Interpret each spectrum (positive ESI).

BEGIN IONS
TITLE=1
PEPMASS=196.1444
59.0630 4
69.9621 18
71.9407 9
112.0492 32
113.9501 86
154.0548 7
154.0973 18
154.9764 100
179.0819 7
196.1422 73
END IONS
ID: Losses from the precursor: C3H6 to 154.0973. Fragments with one fitting formula: 154.0973 C7H12N3O+. Elutes at 0.1 min.

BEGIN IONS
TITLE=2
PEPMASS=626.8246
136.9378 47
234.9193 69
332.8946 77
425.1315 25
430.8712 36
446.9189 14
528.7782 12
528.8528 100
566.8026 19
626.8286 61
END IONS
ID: Reads as inorganic or metal-containing ion. Elutes at 0.4 min.

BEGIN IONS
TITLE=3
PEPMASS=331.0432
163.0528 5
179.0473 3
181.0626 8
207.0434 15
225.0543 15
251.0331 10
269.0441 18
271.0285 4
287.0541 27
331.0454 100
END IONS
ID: Losses from the precursor: CO2 to 287.0541. Candidate ion formulas, none certain: C10H20O6PS2+ (score 0.17, explains 83%). Elutes at 0.5 min.

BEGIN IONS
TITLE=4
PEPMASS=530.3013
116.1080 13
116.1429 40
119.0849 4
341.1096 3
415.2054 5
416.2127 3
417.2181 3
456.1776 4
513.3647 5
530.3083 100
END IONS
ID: Fragments with one fitting formula: 119.0849 C9H11+, 116.1429 C7H18N+, 116.1080 C6H14NO+. Candidate ion formulas, none certain: C32H40N3O4+ (score 0.11, explains 49%). Elutes at 0.7 min.

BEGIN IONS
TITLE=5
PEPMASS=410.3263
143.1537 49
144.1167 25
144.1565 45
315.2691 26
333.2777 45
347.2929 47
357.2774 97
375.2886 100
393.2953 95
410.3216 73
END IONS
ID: Losses from the precursor: H2O + NH3 to 375.2886. Fragments with one fitting formula: 143.1537 C8H19N2+. Elutes at 1.1 min.

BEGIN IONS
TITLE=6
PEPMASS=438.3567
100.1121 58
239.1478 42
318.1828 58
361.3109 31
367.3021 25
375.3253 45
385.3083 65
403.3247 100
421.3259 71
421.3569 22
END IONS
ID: Tentative composition C26H48NO4+. Elutes at 1.4 min.

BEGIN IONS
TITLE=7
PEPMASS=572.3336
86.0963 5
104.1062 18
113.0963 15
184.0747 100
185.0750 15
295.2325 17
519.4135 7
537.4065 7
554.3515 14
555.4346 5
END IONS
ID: Fragments with one fitting formula: 104.1062 C5H14NO+, 86.0963 C5H12N+. Elutes at 1.4 min.

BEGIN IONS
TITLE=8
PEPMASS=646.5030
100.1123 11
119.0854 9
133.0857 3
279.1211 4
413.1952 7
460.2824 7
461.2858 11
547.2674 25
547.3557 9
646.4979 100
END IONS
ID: Fragments with one fitting formula: 119.0854 C9H11+, 100.1123 C6H14N+. Elutes at 1.5 min.

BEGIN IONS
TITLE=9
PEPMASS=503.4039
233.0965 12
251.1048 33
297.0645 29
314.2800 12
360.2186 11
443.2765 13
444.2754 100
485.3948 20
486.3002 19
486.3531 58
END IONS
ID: Losses from the precursor: H2O to 485.3948. Elutes at 1.5 min.

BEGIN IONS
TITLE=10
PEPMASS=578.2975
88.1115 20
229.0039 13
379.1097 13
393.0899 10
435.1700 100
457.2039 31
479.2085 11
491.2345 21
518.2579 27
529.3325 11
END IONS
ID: Fragments with one fitting formula: 88.1115 C5H14N+. Elutes at 1.9 min.

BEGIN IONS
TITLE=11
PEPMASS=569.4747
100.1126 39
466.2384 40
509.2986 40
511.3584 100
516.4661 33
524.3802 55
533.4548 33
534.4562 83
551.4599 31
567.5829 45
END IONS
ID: Losses from the precursor: 2 H2O to 533.4548. Fragments with one fitting formula: 100.1126 C6H14N+. Elutes at 2.3 min.

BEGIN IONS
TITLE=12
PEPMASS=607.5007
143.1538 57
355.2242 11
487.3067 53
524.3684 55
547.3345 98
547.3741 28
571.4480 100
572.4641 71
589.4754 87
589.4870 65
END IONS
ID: Losses from the precursor: H2O + NH3 to 572.4641. Fragments with one fitting formula: 143.1538 C8H19N2+. Elutes at 2.5 min.

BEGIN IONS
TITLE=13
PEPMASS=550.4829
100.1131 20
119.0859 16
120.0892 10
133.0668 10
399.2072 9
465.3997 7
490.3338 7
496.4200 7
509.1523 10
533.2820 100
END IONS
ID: Tentative composition C34H64NO4+. Another ion of the same compound would help confirm this. Elutes at 2.9 min.

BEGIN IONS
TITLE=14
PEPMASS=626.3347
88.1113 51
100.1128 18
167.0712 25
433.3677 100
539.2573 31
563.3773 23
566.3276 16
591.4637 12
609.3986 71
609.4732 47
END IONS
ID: Fragments with one fitting formula: 100.1128 C6H14N+, 88.1113 C5H14N+. Elutes at 2.9 min.

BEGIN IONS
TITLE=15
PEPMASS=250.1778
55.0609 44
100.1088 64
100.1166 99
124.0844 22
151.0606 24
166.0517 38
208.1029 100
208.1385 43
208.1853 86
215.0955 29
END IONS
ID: Composition C13H25NNaO2+; not identified further. Another ion of the same compound would help confirm this. Elutes at 3.2 min.

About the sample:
Source: Homo sapiens
Study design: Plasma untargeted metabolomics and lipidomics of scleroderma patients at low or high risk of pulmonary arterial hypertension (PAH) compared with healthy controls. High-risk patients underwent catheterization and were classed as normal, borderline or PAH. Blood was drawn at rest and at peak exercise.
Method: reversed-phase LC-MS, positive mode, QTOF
Treatment: peak exercise
Clinical group: healthy control
Material: plasma
Project: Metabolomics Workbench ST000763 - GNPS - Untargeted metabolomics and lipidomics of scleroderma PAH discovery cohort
